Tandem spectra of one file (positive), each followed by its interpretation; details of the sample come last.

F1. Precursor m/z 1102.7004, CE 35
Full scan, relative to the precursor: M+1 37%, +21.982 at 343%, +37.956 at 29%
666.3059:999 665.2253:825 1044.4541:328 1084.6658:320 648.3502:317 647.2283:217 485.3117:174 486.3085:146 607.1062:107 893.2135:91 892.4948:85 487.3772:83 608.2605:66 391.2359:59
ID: Tentatively Aureobasidin A, CCC(C)C1NC(=O)C2CCCN2C(=O)C(Cc2ccccc2)N(C)C(=O)C(Cc2ccccc2)NC(=O)C(C(C)C)N(C)C(=O)C(C(C)CC)OC(=O)C(C(C)(C)O)N(C)C(=O)C(CC(C)C)NC(=O)C(C(C)C)N(C)C1=O or a related isomer (C60H92N8O11, [M+H]+). What was isolated is the M+1 isotope of that ion. Retention time: 5.5 min.

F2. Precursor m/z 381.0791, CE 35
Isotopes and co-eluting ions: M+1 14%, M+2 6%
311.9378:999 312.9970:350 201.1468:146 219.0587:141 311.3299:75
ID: Likely inorganic or metal-containing ion. A better scan would help confirm this. Retention time: 7.0 min.

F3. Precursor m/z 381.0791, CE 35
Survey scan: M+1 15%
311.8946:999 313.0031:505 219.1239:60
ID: Likely inorganic or metal-containing ion. A better scan would help confirm this. Retention time: 6.4 min.

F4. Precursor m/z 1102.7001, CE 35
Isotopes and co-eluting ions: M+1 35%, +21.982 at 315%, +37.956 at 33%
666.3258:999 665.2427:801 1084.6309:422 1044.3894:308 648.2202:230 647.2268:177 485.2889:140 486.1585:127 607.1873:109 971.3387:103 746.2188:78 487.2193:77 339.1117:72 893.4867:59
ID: Tentatively Aureobasidin A, CCC(C)C1NC(=O)C2CCCN2C(=O)C(Cc2ccccc2)N(C)C(=O)C(Cc2ccccc2)NC(=O)C(C(C)C)N(C)C(=O)C(C(C)CC)OC(=O)C(C(C)(C)O)N(C)C(=O)C(CC(C)C)NC(=O)C(C(C)C)N(C)C1=O or a related isomer (C60H92N8O11, [M+H]+). What was isolated is the M+1 isotope of that ion. Retention time: 5.6 min.

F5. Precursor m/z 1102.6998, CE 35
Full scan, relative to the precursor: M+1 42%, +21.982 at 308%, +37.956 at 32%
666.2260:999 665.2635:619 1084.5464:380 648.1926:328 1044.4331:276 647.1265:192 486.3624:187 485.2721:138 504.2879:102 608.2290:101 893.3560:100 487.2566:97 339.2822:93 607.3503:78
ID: Tentatively Aureobasidin A, CCC(C)C1NC(=O)C2CCCN2C(=O)C(Cc2ccccc2)N(C)C(=O)C(Cc2ccccc2)NC(=O)C(C(C)C)N(C)C(=O)C(C(C)CC)OC(=O)C(C(C)(C)O)N(C)C(=O)C(CC(C)C)NC(=O)C(C(C)C)N(C)C1=O or a related isomer (C60H92N8O11, [M+H]+). What was isolated is the M+1 isotope of that ion. Retention time: 5.6 min.

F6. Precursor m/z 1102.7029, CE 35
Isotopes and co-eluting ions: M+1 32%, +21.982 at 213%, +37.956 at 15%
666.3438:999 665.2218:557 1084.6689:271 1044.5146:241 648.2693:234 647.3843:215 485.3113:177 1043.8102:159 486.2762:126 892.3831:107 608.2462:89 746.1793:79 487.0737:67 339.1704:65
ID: Tentatively Aureobasidin A, CCC(C)C1NC(=O)C2CCCN2C(=O)C(Cc2ccccc2)N(C)C(=O)C(Cc2ccccc2)NC(=O)C(C(C)C)N(C)C(=O)C(C(C)CC)OC(=O)C(C(C)(C)O)N(C)C(=O)C(CC(C)C)NC(=O)C(C(C)C)N(C)C1=O or a related isomer (C60H92N8O11, [M+H]+). What was isolated is the M+1 isotope of that ion. Retention time: 5.7 min.

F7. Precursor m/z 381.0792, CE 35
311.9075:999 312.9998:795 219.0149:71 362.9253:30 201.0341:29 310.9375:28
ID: Likely inorganic or metal-containing ion. A better scan would help confirm this. Retention time: 6.5 min.

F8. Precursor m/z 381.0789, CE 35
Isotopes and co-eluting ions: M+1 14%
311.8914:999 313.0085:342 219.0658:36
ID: Likely inorganic or metal-containing ion. A better scan would help confirm this. Retention time: 6.4 min.

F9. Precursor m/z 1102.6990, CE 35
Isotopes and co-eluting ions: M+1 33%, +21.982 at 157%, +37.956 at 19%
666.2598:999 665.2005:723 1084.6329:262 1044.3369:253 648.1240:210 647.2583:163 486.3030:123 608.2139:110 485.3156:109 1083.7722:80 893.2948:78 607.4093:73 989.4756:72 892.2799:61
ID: Tentatively Aureobasidin A, CCC(C)C1NC(=O)C2CCCN2C(=O)C(Cc2ccccc2)N(C)C(=O)C(Cc2ccccc2)NC(=O)C(C(C)C)N(C)C(=O)C(C(C)CC)OC(=O)C(C(C)(C)O)N(C)C(=O)C(CC(C)C)NC(=O)C(C(C)C)N(C)C1=O or a related isomer (C60H92N8O11, [M+H]+). What was isolated is the M+1 isotope of that ion. Retention time: 5.5 min.

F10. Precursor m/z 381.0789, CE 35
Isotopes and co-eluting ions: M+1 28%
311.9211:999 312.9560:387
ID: Likely inorganic or metal-containing ion. A better scan would help confirm this. Retention time: 6.7 min.

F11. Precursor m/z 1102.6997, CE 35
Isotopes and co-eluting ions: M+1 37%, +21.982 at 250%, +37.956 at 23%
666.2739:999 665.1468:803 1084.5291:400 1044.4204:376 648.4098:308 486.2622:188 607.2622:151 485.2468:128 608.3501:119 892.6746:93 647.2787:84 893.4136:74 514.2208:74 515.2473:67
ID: Tentatively Aureobasidin A, CCC(C)C1NC(=O)C2CCCN2C(=O)C(Cc2ccccc2)N(C)C(=O)C(Cc2ccccc2)NC(=O)C(C(C)C)N(C)C(=O)C(C(C)CC)OC(=O)C(C(C)(C)O)N(C)C(=O)C(CC(C)C)NC(=O)C(C(C)C)N(C)C1=O or a related isomer (C60H92N8O11, [M+H]+). What was isolated is the M+1 isotope of that ion. Retention time: 5.5 min.

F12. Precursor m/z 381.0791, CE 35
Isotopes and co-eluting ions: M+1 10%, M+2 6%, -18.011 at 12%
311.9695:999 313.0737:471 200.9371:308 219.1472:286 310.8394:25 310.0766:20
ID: Likely inorganic or metal-containing ion. A better scan would help confirm this. Retention time: 7.0 min.

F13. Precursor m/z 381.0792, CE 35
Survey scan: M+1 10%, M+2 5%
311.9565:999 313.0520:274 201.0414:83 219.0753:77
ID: Likely inorganic or metal-containing ion. A better scan would help confirm this. Retention time: 7.0 min.

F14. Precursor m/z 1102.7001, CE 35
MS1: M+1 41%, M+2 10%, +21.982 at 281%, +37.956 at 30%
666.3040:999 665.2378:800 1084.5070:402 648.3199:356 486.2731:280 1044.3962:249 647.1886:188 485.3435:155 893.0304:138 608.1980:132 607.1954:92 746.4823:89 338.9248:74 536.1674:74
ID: Tentatively Aureobasidin A, CCC(C)C1NC(=O)C2CCCN2C(=O)C(Cc2ccccc2)N(C)C(=O)C(Cc2ccccc2)NC(=O)C(C(C)C)N(C)C(=O)C(C(C)CC)OC(=O)C(C(C)(C)O)N(C)C(=O)C(CC(C)C)NC(=O)C(C(C)C)N(C)C1=O or a related isomer (C60H92N8O11, [M+H]+). What was isolated is the M+1 isotope of that ion. Retention time: 5.4 min.

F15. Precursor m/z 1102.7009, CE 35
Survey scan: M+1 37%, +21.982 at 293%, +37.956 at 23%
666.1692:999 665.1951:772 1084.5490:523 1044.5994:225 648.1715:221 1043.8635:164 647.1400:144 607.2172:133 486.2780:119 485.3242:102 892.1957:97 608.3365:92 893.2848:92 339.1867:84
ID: Ion formula probably C60H93N8O11+. What was isolated is the M+1 isotope of that ion. Retention time: 5.7 min.

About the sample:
Organism listed for the study: Spinacia oleracea
Instrument: LTQ-FT (Thermo Fisher Scientific)
This injection: treatment: UV cut film; cultivar: Wasesaradaakari; organism: Spinacia oleracea; tissue: leaf
Accession: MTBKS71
